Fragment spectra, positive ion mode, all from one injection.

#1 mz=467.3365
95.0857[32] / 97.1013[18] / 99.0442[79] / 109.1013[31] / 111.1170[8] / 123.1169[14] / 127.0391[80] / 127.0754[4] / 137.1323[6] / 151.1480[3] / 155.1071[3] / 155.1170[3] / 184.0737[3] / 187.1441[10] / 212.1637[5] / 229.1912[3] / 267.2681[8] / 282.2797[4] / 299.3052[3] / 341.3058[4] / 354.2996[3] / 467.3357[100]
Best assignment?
Ion formula probably C27H47O6+. Estimated probability 0.55. RT = 24.8 min.
Candidates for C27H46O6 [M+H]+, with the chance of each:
  CCCCCCCCCOC1C(C2COC3(CCCCC3)O2)OC2OC3(CCCCC3)OC21: 0.30
  CCCCCCCCCOCC1OC2OC3(CCCCC3)OC2C2OC3(CCCCC3)OC12: 0.04
  C=C(C)OC1C2OCC(O2)C(OC(=O)CCCCCCCC=CCCCCCCCC)C1O (in silico): 0.03
  none of these: 0.63
Peak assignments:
  m/z 467.3357 C27H47O6+ (precursor)
  m/z 341.3058 C21H41O3+
  m/z 267.2681 C18H35O+
  m/z 137.1323 C10H17+
  m/z 127.0754 C7H11O2+
  m/z 127.0391 C6H7O3+
  m/z 123.1169 C9H15+
  m/z 111.1170 C8H15+
  m/z 109.1013 C8H13+
  m/z 99.0442 C5H7O2+
  m/z 97.1013 C7H13+
  m/z 95.0857 C7H11+

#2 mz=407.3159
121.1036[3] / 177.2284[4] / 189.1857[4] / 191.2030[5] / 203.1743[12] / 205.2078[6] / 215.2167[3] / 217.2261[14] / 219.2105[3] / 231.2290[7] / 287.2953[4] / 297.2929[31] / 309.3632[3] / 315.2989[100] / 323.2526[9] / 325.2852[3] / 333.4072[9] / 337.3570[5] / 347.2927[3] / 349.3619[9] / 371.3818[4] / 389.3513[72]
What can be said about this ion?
The ion is C25H43O4+. This scan alone may not settle the call. Much of the strong signal is not assigned to this ion. RT = 24.9 min

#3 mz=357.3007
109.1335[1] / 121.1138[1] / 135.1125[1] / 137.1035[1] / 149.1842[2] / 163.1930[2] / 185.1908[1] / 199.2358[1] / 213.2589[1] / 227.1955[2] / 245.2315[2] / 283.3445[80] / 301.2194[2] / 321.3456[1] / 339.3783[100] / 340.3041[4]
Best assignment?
The ion is C21H41O4+. This scan alone may not settle the call. Much of the strong signal is not assigned to this ion. RT = 24.9 min

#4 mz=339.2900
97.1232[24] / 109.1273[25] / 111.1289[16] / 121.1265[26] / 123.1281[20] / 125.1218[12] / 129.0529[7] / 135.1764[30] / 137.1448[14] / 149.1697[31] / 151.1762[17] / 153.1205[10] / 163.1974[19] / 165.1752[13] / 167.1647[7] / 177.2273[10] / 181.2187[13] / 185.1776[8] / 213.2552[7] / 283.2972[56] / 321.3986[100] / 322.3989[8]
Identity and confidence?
The ion is C21H39O3+. This scan alone may not settle the call. RT = 25.0 min

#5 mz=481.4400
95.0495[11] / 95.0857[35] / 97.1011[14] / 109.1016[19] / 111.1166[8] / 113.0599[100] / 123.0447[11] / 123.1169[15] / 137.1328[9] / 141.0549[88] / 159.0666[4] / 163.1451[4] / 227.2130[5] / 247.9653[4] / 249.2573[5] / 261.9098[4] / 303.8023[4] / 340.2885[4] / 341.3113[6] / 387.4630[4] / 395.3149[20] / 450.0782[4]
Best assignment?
Fragments with one fitting formula: 137.1328 C10H17+, 123.1169 C9H15+, 111.1166 C8H15+, 109.1016 C8H13+, 97.1011 C7H13+, 95.0857 C7H11+. No confident formula. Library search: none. RT = 25.1 min

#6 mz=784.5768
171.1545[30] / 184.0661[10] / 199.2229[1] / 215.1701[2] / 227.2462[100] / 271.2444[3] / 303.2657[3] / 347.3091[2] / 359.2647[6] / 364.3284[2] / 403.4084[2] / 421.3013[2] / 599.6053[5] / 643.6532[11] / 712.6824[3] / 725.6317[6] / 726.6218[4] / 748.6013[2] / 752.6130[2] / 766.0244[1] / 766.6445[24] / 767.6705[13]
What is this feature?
The ion is C40H82NO13+. This scan alone may not settle the call. Much of the strong signal is not assigned to this ion. RT = 25.2 min

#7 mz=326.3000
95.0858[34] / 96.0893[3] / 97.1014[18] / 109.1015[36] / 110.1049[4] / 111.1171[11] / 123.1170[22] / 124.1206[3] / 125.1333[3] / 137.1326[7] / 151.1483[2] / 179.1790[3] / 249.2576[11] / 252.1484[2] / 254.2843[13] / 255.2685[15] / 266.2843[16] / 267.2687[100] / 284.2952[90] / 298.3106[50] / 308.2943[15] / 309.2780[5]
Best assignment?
Fragments with one fitting formula: 123.1170 C9H15+, 111.1171 C8H15+, 109.1015 C8H13+, 97.1014 C7H13+, 95.0858 C7H11+. No confident formula. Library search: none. RT = 25.2 min

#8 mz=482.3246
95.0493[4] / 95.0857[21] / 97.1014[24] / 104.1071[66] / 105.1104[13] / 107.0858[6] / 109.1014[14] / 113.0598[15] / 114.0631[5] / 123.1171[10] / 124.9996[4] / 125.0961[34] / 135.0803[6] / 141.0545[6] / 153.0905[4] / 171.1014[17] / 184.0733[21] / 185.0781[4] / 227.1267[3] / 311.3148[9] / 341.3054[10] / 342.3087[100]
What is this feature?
Ion formula probably C23H49NO7P+. This spectrum alone may not be enough to confirm it. Estimated probability 0.71. RT = 25.3 min.
Peak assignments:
  m/z 341.3054 C21H41O3+
  m/z 184.0733 C5H15NO4P+
  m/z 171.1014 C9H15O3+
  m/z 141.0545 C7H9O3+
  m/z 135.0803 C9H11O+
  m/z 125.0961 C8H13O+
  m/z 123.1171 C9H15+
  m/z 113.0598 C6H9O2+
  m/z 109.1014 C8H13+
  m/z 107.0858 C8H11+
  m/z 104.1071 C5H14NO+
  m/z 97.1014 C7H13+
  m/z 95.0857 C7H11+

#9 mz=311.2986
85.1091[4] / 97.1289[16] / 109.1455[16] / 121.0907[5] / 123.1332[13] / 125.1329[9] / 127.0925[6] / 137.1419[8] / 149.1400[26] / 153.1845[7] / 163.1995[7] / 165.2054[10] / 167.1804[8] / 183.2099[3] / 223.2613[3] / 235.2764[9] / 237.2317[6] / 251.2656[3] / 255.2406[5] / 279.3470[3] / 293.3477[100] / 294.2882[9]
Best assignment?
No confident formula. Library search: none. RT = 25.5 min

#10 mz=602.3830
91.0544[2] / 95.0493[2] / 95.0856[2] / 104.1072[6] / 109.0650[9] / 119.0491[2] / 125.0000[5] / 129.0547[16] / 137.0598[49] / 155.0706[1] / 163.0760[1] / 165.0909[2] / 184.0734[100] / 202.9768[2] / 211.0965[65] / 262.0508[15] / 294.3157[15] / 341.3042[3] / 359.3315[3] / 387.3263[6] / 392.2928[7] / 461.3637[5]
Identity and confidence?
Ion formula probably C31H57NO8P+. Estimated probability 0.58. RT = 25.5 min.
Peak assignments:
  m/z 461.3637 C29H49O4+
  m/z 392.2928 C20H43NO4P+
  m/z 387.3263 C26H43O2+
  m/z 294.3157 C20H40N+
  m/z 211.0965 C11H15O4+
  m/z 184.0734 C5H15NO4P+
  m/z 137.0598 C8H9O2+
  m/z 129.0547 C6H9O3+
  m/z 125.0000 C2H6O4P+
  m/z 109.0650 C7H9O+
  m/z 104.1072 C5H14NO+

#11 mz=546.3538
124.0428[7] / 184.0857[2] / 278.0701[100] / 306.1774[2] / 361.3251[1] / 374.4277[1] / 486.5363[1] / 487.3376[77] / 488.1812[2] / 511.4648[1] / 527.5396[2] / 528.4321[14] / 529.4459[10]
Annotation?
The ion is C26H54NNaO7P+. This scan alone may not settle the call. RT = 25.8 min

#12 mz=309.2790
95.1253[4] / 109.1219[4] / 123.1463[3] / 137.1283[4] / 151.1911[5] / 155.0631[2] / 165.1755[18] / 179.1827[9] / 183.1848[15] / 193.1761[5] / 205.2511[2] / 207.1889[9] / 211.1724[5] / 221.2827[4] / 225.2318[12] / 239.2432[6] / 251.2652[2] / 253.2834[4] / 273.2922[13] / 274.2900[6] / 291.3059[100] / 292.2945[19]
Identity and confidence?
Ion formula probably C20H37O2+. Much of the strong signal is not assigned to this ion. RT = 25.9 min

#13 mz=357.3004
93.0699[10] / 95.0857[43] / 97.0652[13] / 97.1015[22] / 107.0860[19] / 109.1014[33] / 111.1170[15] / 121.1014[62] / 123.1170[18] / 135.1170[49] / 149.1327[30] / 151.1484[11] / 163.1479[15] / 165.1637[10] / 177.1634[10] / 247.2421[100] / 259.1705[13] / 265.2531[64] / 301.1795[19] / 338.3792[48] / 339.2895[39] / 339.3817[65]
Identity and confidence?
Ion C21H41O4+, likely [M+H]+ of C21H40O4; structure open. Estimated probability 0.96. RT = 25.9 min.
Peak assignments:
  m/z 339.2895 C21H39O3+ (loss of H2O)
  m/z 265.2531 C18H33O+ (loss of C3H8O3)
  m/z 247.2421 C18H31+
  m/z 177.1634 C13H21+
  m/z 165.1637 C12H21+
  m/z 163.1479 C12H19+
  m/z 151.1484 C11H19+
  m/z 149.1327 C11H17+
  m/z 135.1170 C10H15+
  m/z 123.1170 C9H15+
  m/z 121.1014 C9H13+
  m/z 111.1170 C8H15+
  m/z 109.1014 C8H13+
  m/z 107.0860 C8H11+
  m/z 97.1015 C7H13+
  m/z 97.0652 C6H9O+
  m/z 95.0857 C7H11+
  m/z 93.0699 C7H9+

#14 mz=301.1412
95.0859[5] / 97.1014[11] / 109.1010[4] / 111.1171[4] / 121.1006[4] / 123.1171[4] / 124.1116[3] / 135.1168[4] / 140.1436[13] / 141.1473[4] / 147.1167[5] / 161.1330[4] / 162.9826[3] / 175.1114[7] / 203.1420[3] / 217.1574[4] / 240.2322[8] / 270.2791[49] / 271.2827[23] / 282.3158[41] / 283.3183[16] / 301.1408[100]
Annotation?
Fragments with one fitting formula: 161.1330 C12H17+, 147.1167 C11H15+, 140.1436 C9H18N+, 135.1168 C10H15+, 123.1171 C9H15+, 111.1171 C8H15+, 109.1010 C8H13+, 97.1014 C7H13+, 95.0859 C7H11+. No confident formula. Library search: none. RT = 26.0 min

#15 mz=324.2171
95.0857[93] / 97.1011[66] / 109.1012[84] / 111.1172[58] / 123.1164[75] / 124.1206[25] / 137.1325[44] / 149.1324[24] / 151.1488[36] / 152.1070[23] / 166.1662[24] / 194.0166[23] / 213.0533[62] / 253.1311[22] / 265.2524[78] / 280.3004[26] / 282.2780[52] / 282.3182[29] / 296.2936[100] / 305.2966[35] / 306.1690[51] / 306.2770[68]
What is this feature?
Ion formula probably C18H30NO4+. RT = 26.1 min

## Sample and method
Sample origin: Mus musculus; MERS coronavirus
MS platform: LTQ Orbitrap Velos
Sample metadata: treatment: icMERS-CoV MA1 infection, 5x10^4 pfu; strain: C57BL/6J-hDPP4; dose: 5x10^4 pfu; material: lung; time: day 2; method: lipidomics LC-MS/MS positive mode, LTQ Orbitrap Velos, HSS T3
Study: Mouse lung lipidome response to an icMERS coronavirus MM001
